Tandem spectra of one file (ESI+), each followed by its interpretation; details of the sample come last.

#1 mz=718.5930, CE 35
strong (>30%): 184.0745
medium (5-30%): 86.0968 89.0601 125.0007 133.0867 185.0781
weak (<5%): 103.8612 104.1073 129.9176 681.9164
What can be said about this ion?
[M+H]+ of SM 35:1;O2, C40H81N2O6P. The selected precursor is its M+1 isotope peak. The spectrum may be mixed. tR 411 s.

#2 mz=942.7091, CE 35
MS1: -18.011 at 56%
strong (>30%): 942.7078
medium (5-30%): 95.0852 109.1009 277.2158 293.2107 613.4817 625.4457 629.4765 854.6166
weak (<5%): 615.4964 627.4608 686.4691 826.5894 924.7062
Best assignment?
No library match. Formula: undetermined. Low-mass fragments fit 109.1009 C8H13+, 95.0852 C7H11+. tR 414 s.

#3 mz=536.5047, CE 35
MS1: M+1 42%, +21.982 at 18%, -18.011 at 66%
strong (>30%): 262.2527 [C18H32N+]
medium (5-30%): 250.2527 [C17H32N+] 280.2633 [C18H34NO+] 299.0613 518.4927 [C34H64NO2+ (H2O lost)]
weak (<5%): 82.0649 89.0595 167.0553 500.4825
Annotation?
A weak lead: Cer 34:2;O2, C34H65NO3, [M+H]+. tR 414 s.

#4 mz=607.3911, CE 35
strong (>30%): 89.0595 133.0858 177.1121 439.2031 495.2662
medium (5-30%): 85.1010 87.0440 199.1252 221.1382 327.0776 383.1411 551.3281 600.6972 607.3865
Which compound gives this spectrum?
Tentative composition C38H56O4P+. tR 411 s.

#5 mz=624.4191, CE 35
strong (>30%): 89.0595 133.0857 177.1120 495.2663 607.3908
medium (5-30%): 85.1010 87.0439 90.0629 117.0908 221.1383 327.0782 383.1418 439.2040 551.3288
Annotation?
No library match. Formula: undetermined. Precursor loses NH3 to 607.3908. Low-mass fragments fit 117.0908 C6H13O2+, 89.0595 C4H9O2+, 87.0439 C4H7O2+, 85.1010 C6H13+. The spectrum may be mixed. tR 408 s.

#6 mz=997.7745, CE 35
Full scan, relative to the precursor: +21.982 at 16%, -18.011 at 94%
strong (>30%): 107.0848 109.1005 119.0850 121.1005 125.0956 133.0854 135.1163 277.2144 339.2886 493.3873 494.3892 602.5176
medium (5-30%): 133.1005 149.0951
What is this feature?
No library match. Formula: undetermined. Low-mass fragments fit 119.0850 C9H11+, 109.1005 C8H13+, 107.0848 C8H11+. tR 413 s.

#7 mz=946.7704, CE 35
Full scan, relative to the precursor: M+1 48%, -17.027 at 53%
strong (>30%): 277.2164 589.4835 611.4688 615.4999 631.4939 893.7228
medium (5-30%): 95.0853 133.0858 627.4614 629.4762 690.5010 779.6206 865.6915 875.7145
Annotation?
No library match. Formula: undetermined. Low-mass fragments fit 95.0853 C7H11+. tR 410 s.

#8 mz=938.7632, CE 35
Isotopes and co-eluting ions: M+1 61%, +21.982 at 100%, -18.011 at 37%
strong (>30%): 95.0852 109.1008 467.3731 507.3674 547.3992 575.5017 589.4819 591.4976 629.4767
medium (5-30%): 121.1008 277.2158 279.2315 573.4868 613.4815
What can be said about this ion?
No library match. Formula: undetermined. Low-mass fragments fit 109.1008 C8H13+, 95.0852 C7H11+. tR 411 s.

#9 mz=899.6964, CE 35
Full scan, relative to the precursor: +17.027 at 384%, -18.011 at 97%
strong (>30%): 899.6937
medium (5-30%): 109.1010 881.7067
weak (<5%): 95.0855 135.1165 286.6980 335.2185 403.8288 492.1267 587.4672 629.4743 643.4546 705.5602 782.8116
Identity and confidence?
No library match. Formula: undetermined. Low-mass fragments fit 109.1010 C8H13+, 95.0855 C7H11+. tR 408 s.

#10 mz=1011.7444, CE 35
strong (>30%): 1011.7408 [C56H103N2O13+ (precursor)]
medium (5-30%): 109.1009 [C8H13+] 133.0856 177.1117 231.0533 277.2145 [C18H29O2+] 293.2104 [C18H29O3+] 594.0132 602.5215 615.5001 [C39H67O5+] 616.4991 746.3459 923.6528 [C51H91N2O12+ (C5H12O lost)] 993.7402
What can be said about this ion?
Tentative composition C56H103N2O13+. tR 412 s.

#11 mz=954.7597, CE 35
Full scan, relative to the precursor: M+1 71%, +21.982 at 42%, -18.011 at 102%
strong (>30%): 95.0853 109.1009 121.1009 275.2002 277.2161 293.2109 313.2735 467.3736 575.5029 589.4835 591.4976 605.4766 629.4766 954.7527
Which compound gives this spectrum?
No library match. Formula: undetermined. Low-mass fragments fit 109.1009 C8H13+, 95.0853 C7H11+. tR 406 s.

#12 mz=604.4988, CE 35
strong (>30%): 105.0003 [C3H5O2S+] 559.4391 [C32H63O5S+ (C2H7N lost)]
medium (5-30%): 77.0054 [C2H5OS+] 85.1011 [C6H13+] 87.0439 [C4H7O2+] 97.1010 [C7H13+] 177.1273 [C12H17O+] 211.8553 263.1640 [C16H23O3+] 345.2104 370.9403 373.2396 384.9456 581.5009
Best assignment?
Tentative composition C34H70NO5S+. tR 407 s.
Structure candidates for C34H66O5S [M+NH4]+, most likely first: 0.18 CCCCCCCCCCCCCCOC(=O)CCS(=O)CCC(=O)OCCCCCCCCCCCCCC (in silico); 0.82 something else

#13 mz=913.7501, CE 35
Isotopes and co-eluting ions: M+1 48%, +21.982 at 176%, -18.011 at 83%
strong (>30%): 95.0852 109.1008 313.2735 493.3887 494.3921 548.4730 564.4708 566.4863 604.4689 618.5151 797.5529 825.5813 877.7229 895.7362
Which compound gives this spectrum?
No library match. Formula: undetermined. Precursor loses H2O to 895.7362. Low-mass fragments fit 109.1008 C8H13+, 95.0852 C7H11+. tR 410 s.

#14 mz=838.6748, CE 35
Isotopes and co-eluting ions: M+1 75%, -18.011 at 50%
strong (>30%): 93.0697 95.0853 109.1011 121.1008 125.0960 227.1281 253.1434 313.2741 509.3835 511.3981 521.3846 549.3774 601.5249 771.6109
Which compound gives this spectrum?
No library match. Formula: undetermined. Low-mass fragments fit 125.0960 C8H13O+, 109.1011 C8H13+, 95.0853 C7H11+, 93.0697 C7H9+. tR 412 s.

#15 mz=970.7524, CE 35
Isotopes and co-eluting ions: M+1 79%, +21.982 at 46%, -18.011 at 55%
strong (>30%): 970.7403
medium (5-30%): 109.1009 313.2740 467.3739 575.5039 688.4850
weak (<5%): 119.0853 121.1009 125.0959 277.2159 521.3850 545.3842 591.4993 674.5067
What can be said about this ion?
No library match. Formula: undetermined. Low-mass fragments fit 125.0959 C8H13O+, 119.0853 C9H11+, 109.1009 C8H13+. tR 409 s.

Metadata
Sample origin: Homo sapiens
Instrument: Obitrap ID-X Tribrid
Study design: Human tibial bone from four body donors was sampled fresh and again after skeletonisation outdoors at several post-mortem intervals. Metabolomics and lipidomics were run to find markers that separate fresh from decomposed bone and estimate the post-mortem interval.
Run details: material: tibial bone; time: 872 days post-mortem; method: reversed-phase C18, positive ESI, lipidomics; clinical group: deceased body donor; decomposition stage: Skeletonised
Dataset: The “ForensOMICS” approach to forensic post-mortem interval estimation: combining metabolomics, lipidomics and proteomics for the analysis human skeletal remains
